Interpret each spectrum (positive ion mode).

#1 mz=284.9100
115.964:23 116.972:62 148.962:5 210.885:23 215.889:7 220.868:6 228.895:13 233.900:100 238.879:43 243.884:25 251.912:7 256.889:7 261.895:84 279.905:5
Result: Reads as inorganic or metal-containing ion. Observed at 11.0 min.

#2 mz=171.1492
72.045:74[C3H6NO+ loss of C6H13N] 83.086:9[C6H11+ loss of C3H8N2O] 89.071:100[C3H9N2O+ loss of C6H10] 116.972:49 139.988:9 148.961:7 171.150:94[C9H19N2O+ (precursor)]
Result: [M+H]+ of C9H18N2O; best candidate, uncertain: 3-Cyclohexyl-1,1-dimethylurea, CN(C)C(=O)NC1CCCCC1. Observed at 11.0 min.
Ranked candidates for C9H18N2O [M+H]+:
3-Cyclohexyl-1,1-dimethylurea, CN(C)C(=O)NC1CCCCC1 0.57
something else 0.43

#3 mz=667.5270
192.978:7 229.196:6[C17H25+] 311.295:42[C20H39O2+] 505.248:7 667.528:100[C41H72NaO5+ (precursor)]
Result: Ion C41H72NaO5+, likely [M+Na]+ of C41H72O5; structure open. Class: Glycerolipids. This scan alone may not settle the call. Observed at 11.1 min.

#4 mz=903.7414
55.055:12[C4H7+] 67.055:71[C5H7+] 69.070:33[C5H9+] 81.070:100[C6H9+] 83.086:29[C6H11+] 91.054:10[C7H7+] 93.070:34[C7H9+] 95.086:81[C7H11+] 107.086:28[C8H11+] 109.101:51[C8H13+] 121.102:29[C9H13+] 123.117:10[C9H15+] 135.117:15[C10H15+] 621.488:10
Result: Ion C57H100NaO6+, likely [M+Na]+ of C57H100O6; structure open. Observed at 11.1 min.

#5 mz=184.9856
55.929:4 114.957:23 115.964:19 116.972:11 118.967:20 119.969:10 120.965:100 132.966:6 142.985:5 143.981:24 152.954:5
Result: Reads as inorganic or metal-containing ion. Observed at 11.2 min.

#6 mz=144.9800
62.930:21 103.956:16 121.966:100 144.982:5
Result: Reads as inorganic or metal-containing ion. This scan alone may not settle the call. Observed at 11.2 min.

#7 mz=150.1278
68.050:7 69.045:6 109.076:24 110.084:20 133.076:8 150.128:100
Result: Tentative composition C10H16N+. Observed at 11.2 min.

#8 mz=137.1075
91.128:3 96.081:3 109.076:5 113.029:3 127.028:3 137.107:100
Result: Composition C8H13N2+; not identified further. Observed at 11.2 min.

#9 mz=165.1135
83.061:40[C4H7N2+ loss of C4H6N2] 107.060:10[C6H7N2+ loss of C2H6N2] 115.964:100 116.972:31 123.092:5[C7H11N2+ loss of CH2N2] 124.087:63[C6H10N3+ loss of C2H3N] 125.072:5 125.082:17[C5H9N4+ loss of C3H4] 133.975:20 148.087:46[C8H10N3+ loss of NH3] 148.962:3 165.114:74[C8H13N4+ (precursor)]
Result: Tentative composition C8H13N4+. Observed at 11.2 min.

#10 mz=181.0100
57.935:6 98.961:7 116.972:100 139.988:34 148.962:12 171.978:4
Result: Reads as inorganic or metal-containing ion. Observed at 11.2 min.

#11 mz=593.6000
80.063:6 127.833:7 130.986:6 139.934:7 309.327:29[C20H41N2+] 310.310:100[C20H40NO+] 327.338:25[C20H43N2O+]
Result: Likely CCCCCCCCCCCCCCCCCC(=O)NCCNC(=O)CCCCCCCCCCCCCCCCC or a close isomer (C38H76N2O2, [M+H]+). Class: Fatty Acyls. Observed at 11.2 min.
Ranked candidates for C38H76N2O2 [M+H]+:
CCCCCCCCCCCCCCCCCC(=O)NCCNC(=O)CCCCCCCCCCCCCCCCC 0.74
something else 0.26

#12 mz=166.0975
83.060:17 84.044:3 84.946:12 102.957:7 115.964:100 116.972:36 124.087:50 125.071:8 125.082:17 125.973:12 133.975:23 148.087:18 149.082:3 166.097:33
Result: Composition C8H12N3O+; not identified further. This scan alone may not settle the call. Some main peaks are unassigned, so the spectrum may be mixed. Observed at 11.2 min.

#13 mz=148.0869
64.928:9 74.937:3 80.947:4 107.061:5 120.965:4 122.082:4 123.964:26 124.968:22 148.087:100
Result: Tentative composition C8H10N3+. Observed at 11.2 min.

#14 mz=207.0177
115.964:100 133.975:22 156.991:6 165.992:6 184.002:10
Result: Reads as inorganic or metal-containing ion. This scan alone may not settle the call. Observed at 11.3 min.

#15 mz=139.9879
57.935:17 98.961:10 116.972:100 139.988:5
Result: Reads as inorganic or metal-containing ion. Observed at 11.3 min.

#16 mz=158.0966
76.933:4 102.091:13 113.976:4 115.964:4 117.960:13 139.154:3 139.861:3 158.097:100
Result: Reads as inorganic or metal-containing ion. This scan alone may not settle the call. Observed at 11.3 min.

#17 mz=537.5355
281.295:26[C18H37N2+] 282.279:100[C18H36NO+] 283.283:10 299.306:21[C18H39N2O+]
Result: Tentatively N-[2-(hexadecanoylamino)ethyl]hexadecanamide, CCCCCCCCCCCCCCCC(=O)NCCNC(=O)CCCCCCCCCCCCCCC or a related isomer (C34H68N2O2, [M+H]+). Class: Fatty Acyls. Observed at 11.3 min.
Ranked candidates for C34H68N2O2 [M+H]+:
N-[2-(hexadecanoylamino)ethyl]hexadecanamide, CCCCCCCCCCCCCCCC(=O)NCCNC(=O)CCCCCCCCCCCCCCC 0.68
something else 0.32

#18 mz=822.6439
62.001:4[C2HNNa+] 121.074:5 178.038:5 189.192:5 203.053:21[C6H12NaO6+] 205.045:5 245.754:4 484.325:34[C24H47NNaO7+] 509.253:5 822.645:100[C46H89NNaO9+ (precursor)]
Result: Likely the lipid HexCer 40:1;O3 (C46H89NO9, [M+Na]+). Observed at 11.3 min.

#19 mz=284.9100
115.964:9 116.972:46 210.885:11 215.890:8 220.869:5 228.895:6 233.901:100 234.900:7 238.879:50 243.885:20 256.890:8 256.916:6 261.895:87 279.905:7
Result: Reads as inorganic or metal-containing ion. Observed at 11.5 min.

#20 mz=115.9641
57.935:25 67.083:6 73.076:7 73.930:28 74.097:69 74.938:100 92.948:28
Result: Reads as inorganic or metal-containing ion. Observed at 11.5 min.

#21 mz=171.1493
51.964:5 72.045:68[C3H6NO+ loss of C6H13N] 83.086:10[C6H11+ loss of C3H8N2O] 89.071:95[C3H9N2O+ loss of C6H10] 116.972:47 139.988:12 150.964:7 171.149:100[C9H19N2O+ (precursor)]
Result: [M+H]+ of C9H18N2O; best candidate, uncertain: 3-Cyclohexyl-1,1-dimethylurea, CN(C)C(=O)NC1CCCCC1. Observed at 11.5 min.
Ranked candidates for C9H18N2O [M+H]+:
3-Cyclohexyl-1,1-dimethylurea, CN(C)C(=O)NC1CCCCC1 0.57
something else 0.43

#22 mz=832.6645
60.894:3 185.043:5[C6H10NaO5+] 203.053:50[C6H12NaO6+] 578.903:5 828.733:4 832.666:100[C48H91NNaO8+ (precursor)]
Result: Likely the lipid HexCer 42:2;O2 (C48H91NO8, [M+Na]+). Observed at 11.6 min.

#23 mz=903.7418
55.055:21[C4H7+] 67.055:69[C5H7+] 69.070:37[C5H9+] 79.054:19[C6H7+] 81.070:100[C6H9+] 83.086:30[C6H11+] 93.070:23[C7H9+] 95.086:75[C7H11+] 97.101:15[C7H13+] 107.086:22[C8H11+] 109.101:38[C8H13+] 121.101:24[C9H13+] 123.117:23[C9H15+] 135.117:21[C10H15+]
Result: Ion C57H100NaO6+, likely [M+Na]+ of C57H100O6; structure open. Class: Glycerolipids. Observed at 11.6 min.

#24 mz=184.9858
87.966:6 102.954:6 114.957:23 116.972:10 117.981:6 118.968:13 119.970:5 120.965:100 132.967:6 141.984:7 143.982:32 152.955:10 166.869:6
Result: Reads as inorganic or metal-containing ion. Observed at 11.7 min.

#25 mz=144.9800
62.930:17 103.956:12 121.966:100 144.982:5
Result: Reads as inorganic or metal-containing ion. This scan alone may not settle the call. Observed at 11.7 min.

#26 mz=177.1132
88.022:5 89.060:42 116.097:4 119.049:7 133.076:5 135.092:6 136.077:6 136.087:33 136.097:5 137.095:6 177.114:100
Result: Tentative composition C9H13N4+. This scan alone may not settle the call. Observed at 11.7 min.

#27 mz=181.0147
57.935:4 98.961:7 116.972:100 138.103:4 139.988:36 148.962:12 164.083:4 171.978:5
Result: Reads as inorganic or metal-containing ion. Observed at 11.7 min.

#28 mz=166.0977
83.061:29[C4H7N2+ loss of C4H5NO] 107.061:7[C6H7N2+ loss of C2H5NO] 115.964:11 116.972:3 123.092:4[C7H11N2+ loss of HNCO] 124.087:100[C6H10N3+ loss of C2H2O] 125.071:11[C6H9N2O+ loss of C2H3N] 125.082:32 142.967:4 148.087:28[C8H10N3+ loss of H2O] 149.071:16[C8H9N2O+ loss of NH3] 149.083:7 149.091:4 166.097:53[C8H12N3O+ (precursor)]
Result: Ion C8H12N3O+, likely [M+H]+ of C8H11N3O; structure open. Observed at 11.7 min.
Ranked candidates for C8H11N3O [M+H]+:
N-(2,5-dimethylpyrimidin-4-yl)acetamide, CC(=O)Nc1nc(C)ncc1C (in silico) 0.09
CC(=O)Nc1cnc(C)nc1C (in silico) 0.04
CC(=O)Nc1nc(C)cnc1C (in silico) 0.04
something else 0.83

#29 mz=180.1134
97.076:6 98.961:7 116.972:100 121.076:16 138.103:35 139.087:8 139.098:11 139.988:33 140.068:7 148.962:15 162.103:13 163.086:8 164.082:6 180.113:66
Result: Composition C9H14N3O+; not identified further. This scan alone may not settle the call. Observed at 11.7 min.

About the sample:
Source: Mus musculus
MS platform: Q Exactive
Preparation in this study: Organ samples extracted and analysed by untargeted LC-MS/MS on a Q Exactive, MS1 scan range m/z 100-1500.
Material: brain
Sex: female
Data set: ABX 3D Mouse Plates 22-28
MassIVE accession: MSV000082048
